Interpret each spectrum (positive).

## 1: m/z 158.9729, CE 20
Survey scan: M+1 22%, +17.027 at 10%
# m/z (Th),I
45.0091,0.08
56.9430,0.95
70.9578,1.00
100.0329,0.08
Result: Probably not a sample metabolite as such: iron adduct ion, FeC4H7O3+. This scan alone may not settle the call. tR 1438 s.

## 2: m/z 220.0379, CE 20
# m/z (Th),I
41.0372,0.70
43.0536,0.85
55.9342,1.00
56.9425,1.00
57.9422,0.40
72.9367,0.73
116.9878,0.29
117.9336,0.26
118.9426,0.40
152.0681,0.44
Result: Likely inorganic or metal-containing ion. tR 1438 s.

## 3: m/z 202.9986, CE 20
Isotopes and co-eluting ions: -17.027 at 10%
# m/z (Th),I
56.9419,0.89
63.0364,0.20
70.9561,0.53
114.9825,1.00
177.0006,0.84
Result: Likely inorganic or metal-containing ion. tR 1438 s.

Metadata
Organism or sample type: Homo sapiens
Mass spectrometer: Bruker TIMS tof MS
Material: urine
Extract: FASP residue (concentrate)
Sample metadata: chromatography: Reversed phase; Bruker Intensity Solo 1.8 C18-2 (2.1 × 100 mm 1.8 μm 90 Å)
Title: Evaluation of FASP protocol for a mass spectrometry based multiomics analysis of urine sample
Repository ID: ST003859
